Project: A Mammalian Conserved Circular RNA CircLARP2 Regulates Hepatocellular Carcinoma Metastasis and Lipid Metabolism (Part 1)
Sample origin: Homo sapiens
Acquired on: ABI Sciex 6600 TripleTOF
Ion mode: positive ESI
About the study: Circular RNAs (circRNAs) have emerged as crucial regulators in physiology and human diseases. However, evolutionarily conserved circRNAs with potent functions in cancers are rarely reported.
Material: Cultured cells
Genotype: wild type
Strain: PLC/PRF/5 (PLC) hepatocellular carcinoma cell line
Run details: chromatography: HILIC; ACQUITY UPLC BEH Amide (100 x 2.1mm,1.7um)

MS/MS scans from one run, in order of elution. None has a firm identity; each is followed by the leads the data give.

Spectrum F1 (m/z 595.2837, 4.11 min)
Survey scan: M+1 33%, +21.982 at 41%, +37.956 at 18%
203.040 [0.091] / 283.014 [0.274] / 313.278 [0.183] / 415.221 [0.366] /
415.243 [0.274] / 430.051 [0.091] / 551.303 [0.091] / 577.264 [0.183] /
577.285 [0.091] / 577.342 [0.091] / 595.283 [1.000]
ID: Ranked ion formulas (unconfirmed): C34H41F2N2O3S+ (score 0.33, explains 77%). Neutral losses: C6H12O6 to 415.221.

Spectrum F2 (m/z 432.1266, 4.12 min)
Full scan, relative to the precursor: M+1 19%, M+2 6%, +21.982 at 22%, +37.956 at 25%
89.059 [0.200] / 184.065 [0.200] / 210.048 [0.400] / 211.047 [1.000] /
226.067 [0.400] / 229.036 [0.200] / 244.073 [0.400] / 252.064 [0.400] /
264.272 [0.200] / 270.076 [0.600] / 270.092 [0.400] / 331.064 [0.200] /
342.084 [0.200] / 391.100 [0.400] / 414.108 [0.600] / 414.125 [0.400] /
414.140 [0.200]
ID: Neutral losses: C6H10O5 to 270.076, C6H12O6 to 252.064. Low-mass fragments fit 89.059 C4H9O2+. Often a marker: 89.059 (polyethylene glycol unit); isomers are possible.

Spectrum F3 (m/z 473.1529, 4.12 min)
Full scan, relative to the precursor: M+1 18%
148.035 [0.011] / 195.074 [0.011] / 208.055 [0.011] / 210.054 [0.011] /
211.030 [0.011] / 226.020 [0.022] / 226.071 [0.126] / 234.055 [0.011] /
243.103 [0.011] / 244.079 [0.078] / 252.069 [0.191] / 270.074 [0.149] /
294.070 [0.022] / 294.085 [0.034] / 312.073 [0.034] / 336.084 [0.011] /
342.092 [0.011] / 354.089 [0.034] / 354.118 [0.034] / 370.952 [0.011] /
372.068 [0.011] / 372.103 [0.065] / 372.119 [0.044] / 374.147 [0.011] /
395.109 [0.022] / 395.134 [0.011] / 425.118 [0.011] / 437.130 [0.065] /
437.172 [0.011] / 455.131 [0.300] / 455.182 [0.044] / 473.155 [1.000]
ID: Neutral losses: 2 H2O to 437.130, C8H13NO5 to 270.074.

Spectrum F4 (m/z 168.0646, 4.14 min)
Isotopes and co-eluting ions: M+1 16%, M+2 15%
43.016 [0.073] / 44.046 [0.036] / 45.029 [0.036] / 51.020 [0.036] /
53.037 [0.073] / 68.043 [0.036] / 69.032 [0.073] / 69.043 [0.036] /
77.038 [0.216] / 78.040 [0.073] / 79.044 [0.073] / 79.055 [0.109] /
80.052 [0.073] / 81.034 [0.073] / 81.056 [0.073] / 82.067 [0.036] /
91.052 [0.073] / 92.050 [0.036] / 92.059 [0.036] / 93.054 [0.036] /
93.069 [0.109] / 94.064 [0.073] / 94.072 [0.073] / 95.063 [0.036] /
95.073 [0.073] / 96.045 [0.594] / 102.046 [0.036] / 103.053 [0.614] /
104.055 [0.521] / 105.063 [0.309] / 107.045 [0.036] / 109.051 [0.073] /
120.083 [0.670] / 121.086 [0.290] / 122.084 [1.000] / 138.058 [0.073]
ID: Ion formula C8H10NO3+; adduct and structure open. This scan alone may not settle the call. Much of the strong signal is not assigned to this ion.

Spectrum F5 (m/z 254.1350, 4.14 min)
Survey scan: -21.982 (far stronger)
60.041 [0.160] / 81.030 [0.160] "C3H6NaO+" / 84.046 [0.321] "C4H6NO+" / 89.035 [0.641] /
96.041 [0.160] "C3H7NNaO+" / 97.026 [0.160] "C3H6NaO2+" / 120.082 [0.882] "C8H10N+" / 126.050 [0.321] /
126.064 [0.160] / 138.055 [1.000] "C7H8NO2+" / 144.061 [0.321] / 144.068 [0.160] /
144.078 [0.160] / 166.074 [0.160]
ID: A weak lead: CAR 4:0, C11H21NO4, [M+Na]+. This ion alone may not settle the call. (p = 0.66)

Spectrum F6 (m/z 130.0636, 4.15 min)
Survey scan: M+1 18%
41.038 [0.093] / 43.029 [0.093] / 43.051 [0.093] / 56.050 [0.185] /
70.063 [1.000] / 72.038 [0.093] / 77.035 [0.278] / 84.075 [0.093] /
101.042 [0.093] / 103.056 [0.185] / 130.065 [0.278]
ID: Ion formula C9H8N+; adduct and structure open. Possibly formed in the source. Much of the strong signal is not assigned to this ion.

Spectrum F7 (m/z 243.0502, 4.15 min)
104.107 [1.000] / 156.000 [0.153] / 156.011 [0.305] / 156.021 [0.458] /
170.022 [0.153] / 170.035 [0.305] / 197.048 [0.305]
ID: Ion formula C11H12KN2O2+; adduct and structure open. This ion alone may not settle the call. Much of the strong signal is not assigned to this ion. The spectrum may be mixed.

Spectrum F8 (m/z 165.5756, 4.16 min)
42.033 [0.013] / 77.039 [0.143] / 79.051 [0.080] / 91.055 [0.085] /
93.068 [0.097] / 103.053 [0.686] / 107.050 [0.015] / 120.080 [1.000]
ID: No confident match or formula. The spectrum may be mixed.

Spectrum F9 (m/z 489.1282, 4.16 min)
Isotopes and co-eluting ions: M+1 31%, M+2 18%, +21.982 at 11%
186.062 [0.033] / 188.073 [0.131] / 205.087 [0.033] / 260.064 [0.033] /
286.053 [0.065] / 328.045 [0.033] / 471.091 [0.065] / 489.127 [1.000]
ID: Ranked ion formulas (unconfirmed): C18H25N4O10S+ (score 0.09, explains 100%).

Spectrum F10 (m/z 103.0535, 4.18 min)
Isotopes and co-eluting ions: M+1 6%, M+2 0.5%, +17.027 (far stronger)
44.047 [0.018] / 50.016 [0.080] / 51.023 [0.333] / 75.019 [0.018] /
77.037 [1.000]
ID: Ion formula C8H7+; adduct and structure open. This ion alone may not settle the call. Much of the strong signal is not assigned to this ion.

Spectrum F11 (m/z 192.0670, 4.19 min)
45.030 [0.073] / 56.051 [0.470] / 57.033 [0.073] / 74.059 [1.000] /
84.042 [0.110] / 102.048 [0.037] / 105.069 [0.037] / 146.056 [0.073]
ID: Ranked ion formulas (unconfirmed): C10H10NO3+ (score 0.45, explains 67%); C7H14NO3S+ (score 0.16, explains 67%). Low-mass fragments fit 74.059 C3H8NO+, 57.033 C3H5O+, 56.051 C3H6N+. The spectrum may be mixed.

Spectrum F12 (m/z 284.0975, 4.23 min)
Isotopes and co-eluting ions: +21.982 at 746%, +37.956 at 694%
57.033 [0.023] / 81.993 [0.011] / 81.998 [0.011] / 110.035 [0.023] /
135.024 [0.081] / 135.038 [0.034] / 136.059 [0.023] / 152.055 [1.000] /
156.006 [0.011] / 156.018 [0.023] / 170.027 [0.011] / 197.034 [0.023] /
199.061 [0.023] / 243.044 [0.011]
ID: [M+H]+ of C10H13N5O5; a weak lead is Guanosine, Nc1nc2c(ncn2C2OC(CO)C(O)C2O)c(=O)[nH]1 or something close to it. (p = 0.61)

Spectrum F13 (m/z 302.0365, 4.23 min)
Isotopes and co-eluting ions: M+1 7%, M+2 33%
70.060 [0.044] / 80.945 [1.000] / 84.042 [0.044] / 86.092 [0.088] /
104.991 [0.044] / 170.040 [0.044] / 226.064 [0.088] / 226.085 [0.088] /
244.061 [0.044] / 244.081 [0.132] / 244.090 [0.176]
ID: Not annotated.

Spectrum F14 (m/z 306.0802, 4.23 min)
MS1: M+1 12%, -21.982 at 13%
59.055 [0.011] / 84.908 [0.011] / 158.015 [0.011] / 159.018 [0.011] /
174.038 [1.000] "C5H5N5NaO+" / 306.082 [0.011] "C10H13N5NaO5+ precursor"
ID: Best ion formula, uncertain: C10H13N5NaO5+. (p = 0.51).
Structure candidates for C10H13N5O5 [M+Na]+, most likely first: Guanosine, Nc1nc2c(ncn2C2OC(CO)C(O)C2O)c(=O)[nH]1 0.47 | not listed 0.53

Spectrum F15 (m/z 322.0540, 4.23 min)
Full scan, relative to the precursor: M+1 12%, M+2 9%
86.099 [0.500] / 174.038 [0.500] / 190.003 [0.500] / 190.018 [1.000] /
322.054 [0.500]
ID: Ion formula C10H13KN5O5+; adduct and structure open. This ion alone may not settle the call.
